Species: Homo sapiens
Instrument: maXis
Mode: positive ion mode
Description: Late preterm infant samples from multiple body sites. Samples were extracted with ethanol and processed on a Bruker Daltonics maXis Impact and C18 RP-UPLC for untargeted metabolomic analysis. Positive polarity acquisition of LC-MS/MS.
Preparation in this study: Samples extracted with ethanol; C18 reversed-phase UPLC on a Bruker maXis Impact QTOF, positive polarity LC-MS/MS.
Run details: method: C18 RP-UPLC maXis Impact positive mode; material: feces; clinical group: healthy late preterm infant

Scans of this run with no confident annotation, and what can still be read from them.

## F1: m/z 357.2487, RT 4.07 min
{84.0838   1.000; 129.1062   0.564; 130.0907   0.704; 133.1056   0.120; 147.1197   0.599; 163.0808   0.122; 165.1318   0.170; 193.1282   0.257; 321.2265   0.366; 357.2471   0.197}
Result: Mass differences fit 2 H2O to 321.2265. No formula scored well. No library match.

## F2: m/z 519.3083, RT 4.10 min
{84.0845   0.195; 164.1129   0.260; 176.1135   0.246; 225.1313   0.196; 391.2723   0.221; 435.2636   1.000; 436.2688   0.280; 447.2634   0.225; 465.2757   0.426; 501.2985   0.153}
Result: Mass differences fit H2O to 501.2985, 3 H2O to 465.2757. No formula scored well. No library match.

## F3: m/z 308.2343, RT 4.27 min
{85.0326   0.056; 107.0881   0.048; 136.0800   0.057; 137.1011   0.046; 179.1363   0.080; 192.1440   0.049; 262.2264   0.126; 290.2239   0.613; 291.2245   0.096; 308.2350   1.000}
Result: Mass differences fit H2O to 290.2239. Ranked ion formulas (unconfirmed): C17H30N3O2+ (score 0.44, explains 24%). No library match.

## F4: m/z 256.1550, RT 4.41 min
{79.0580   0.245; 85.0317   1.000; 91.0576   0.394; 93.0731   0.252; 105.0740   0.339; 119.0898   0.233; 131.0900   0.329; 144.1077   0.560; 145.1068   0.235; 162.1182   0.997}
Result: Tentative composition C13H22NO4+. Much of the strong signal is not assigned to this ion.

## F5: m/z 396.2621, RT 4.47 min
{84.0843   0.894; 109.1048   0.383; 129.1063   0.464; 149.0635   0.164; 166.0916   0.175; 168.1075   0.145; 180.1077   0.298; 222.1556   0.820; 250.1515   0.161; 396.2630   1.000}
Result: No formula scored well. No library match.

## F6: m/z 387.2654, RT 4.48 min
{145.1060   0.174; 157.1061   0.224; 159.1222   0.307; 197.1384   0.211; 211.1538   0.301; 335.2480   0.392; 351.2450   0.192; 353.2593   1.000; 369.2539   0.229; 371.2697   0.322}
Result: Mass differences fit H2O to 369.2539, 2 H2O to 351.2450. No formula scored well. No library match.

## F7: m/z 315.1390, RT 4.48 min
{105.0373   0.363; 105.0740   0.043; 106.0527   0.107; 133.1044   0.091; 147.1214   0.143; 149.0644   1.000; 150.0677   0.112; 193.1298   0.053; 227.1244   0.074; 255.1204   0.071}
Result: Ranked ion formulas (unconfirmed): C14H23N2O4S+ (score 0.17, explains 80%). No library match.

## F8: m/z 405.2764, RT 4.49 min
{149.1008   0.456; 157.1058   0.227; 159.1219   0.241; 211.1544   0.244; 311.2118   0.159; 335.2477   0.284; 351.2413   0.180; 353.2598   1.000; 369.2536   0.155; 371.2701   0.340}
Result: Tentative composition C23H37N2O4+.

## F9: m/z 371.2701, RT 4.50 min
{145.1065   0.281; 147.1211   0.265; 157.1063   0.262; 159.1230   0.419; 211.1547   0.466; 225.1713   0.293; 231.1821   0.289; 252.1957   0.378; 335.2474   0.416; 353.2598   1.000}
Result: Mass differences fit H2O to 353.2598, 2 H2O to 335.2474. No formula scored well. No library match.

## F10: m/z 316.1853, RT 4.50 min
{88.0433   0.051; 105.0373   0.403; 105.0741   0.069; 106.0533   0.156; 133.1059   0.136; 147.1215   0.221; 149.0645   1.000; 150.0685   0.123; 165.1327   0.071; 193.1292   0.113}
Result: Tentative composition C14H26N3O5+. This spectrum alone may not be enough to confirm it. Much of the strong signal is not assigned to this ion.

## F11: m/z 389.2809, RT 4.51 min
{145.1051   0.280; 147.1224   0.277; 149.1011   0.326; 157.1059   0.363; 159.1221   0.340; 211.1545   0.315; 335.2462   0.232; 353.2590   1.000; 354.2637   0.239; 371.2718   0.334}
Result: Mass differences fit H2O to 371.2718, 2 H2O to 353.2590. No formula scored well. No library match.

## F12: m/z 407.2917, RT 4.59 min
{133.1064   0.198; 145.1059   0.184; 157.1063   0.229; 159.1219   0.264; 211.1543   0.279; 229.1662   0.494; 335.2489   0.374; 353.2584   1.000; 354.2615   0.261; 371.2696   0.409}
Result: Mass differences fit 2 H2O to 371.2696, 3 H2O to 353.2584. No formula scored well. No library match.

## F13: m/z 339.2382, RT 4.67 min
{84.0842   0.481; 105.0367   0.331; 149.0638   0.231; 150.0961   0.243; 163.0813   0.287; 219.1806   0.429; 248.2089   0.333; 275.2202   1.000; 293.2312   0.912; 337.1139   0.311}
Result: Mass differences fit CH2O2 to 293.2312, CH2O2 + H2O to 275.2202. No formula scored well. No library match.

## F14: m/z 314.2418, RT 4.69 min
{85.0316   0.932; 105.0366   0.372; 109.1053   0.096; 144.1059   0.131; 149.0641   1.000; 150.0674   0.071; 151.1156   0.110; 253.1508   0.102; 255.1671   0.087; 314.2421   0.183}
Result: Tentative composition C18H33O4+. The selected precursor is its M+1 isotope peak.

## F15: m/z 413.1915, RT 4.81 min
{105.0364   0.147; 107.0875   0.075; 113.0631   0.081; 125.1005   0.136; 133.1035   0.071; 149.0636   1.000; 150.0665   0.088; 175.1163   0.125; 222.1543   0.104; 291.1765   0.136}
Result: Small ions: 107.0875 C8H11+. Ranked ion formulas (unconfirmed): C23H29N2O3S+ (score 0.18, explains 83%). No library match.

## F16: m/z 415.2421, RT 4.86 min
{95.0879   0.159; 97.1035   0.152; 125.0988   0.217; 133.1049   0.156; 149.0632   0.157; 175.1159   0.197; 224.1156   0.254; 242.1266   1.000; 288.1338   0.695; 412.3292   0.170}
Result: No formula scored well. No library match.

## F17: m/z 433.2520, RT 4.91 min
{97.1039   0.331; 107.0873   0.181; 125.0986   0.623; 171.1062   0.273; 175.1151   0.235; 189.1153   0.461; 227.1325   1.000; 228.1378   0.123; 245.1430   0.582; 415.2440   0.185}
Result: Mass differences fit H2O to 415.2440. Small ions: 107.0873 C8H11+. No formula scored well. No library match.

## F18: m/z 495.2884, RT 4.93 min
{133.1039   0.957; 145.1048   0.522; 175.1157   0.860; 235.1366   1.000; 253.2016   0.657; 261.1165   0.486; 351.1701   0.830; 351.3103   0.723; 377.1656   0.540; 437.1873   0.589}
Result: Tentative composition C27H44O6P+. Much of the strong signal is not assigned to this ion.

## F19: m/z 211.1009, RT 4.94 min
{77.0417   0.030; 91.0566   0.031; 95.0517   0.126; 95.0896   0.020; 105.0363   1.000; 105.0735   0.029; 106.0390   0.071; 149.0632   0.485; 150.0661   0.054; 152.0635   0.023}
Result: Ranked ion formulas (unconfirmed): C8H19O4S+ (score 0.27, explains 65%). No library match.

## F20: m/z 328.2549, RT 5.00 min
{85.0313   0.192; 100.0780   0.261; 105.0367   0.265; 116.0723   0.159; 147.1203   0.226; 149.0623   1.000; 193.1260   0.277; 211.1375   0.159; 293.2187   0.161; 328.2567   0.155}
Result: Mass differences fit H2O + NH3 to 293.2187. Small ions: 116.0723 C5H10NO2+. No formula scored well. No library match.

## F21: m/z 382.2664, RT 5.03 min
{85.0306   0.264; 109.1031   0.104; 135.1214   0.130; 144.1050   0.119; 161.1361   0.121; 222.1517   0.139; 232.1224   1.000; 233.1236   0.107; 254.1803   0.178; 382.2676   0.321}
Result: Small ions: 109.1031 C8H13+. No formula scored well. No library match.

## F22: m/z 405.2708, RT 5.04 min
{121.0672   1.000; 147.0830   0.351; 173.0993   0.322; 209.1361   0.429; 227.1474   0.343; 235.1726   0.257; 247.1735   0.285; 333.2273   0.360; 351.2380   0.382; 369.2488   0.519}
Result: Mass differences fit 2 H2O to 369.2488, 3 H2O to 351.2380. No formula scored well. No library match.

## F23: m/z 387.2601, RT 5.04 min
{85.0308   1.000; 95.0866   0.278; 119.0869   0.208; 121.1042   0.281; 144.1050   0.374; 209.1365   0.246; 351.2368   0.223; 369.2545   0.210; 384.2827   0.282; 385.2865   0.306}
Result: Mass differences fit 2 H2O to 351.2368. Small ions: 95.0866 C7H11+. No formula scored well. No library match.

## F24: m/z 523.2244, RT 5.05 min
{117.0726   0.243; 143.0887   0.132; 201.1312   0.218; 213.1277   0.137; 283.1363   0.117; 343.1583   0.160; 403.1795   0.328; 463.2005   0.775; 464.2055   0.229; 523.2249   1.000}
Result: Mass differences fit C2H4O2 to 463.2005, C6H12O6 to 343.1583. No formula scored well. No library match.

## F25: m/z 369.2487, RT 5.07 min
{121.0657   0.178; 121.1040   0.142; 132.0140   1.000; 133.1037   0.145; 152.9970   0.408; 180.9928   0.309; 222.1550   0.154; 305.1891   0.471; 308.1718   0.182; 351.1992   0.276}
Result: No formula scored well. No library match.

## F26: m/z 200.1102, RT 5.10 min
{80.0516   0.026; 81.0354   0.023; 106.0665   0.183 C7H8N+ (C6H6O lost); 107.0746   0.143; 108.0462   0.168 C6H6NO+ (C7H8 lost); 109.0540   1.000; 110.0566   0.058; 167.0762   0.028; 185.0852   0.073; 200.1103   0.344}
Result: [M+H]+ of C13H13NO; a weak lead is 3-(4-methylanilino)phenol, Cc1ccc(Nc2cccc(O)c2)cc1 or something close to it. Class: Benzene and substituted derivatives.

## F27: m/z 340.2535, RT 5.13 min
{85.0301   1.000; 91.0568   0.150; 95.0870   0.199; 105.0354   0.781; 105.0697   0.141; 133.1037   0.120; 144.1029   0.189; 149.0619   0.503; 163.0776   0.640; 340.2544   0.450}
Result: Small ions: 95.0870 C7H11+, 85.0301 C4H5O2+. No formula scored well. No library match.

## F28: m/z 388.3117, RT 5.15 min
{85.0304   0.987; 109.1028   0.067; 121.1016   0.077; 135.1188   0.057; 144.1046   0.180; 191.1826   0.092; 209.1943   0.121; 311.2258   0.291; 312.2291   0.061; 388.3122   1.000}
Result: Small ions: 135.1188 C10H15+, 109.1028 C8H13+, 85.0304 C4H5O2+. No formula scored well. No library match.

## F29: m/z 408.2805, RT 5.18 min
{85.0304   1.000 C4H5O2+; 105.0708   0.041 C8H9+; 107.0873   0.058 C8H11+; 131.0878   0.065 C10H11+; 144.1042   0.323 C7H14NO2+; 145.0510   0.289 C6H9O4+; 145.1051   0.066; 187.1502   0.044 C14H19+; 204.1259   0.096 C9H18NO4+; 408.2799   0.877 C23H38NO5+ precursor}
Result: Ion C23H38NO5+, likely [M+H]+ of C23H37NO5; structure open.

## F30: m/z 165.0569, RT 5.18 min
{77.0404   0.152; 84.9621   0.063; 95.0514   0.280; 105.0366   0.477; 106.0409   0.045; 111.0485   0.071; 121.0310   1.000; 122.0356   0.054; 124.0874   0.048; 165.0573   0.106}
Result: Tentative composition C9H9O3+. This scan alone may not settle the call. Much of the strong signal is not assigned to this ion.
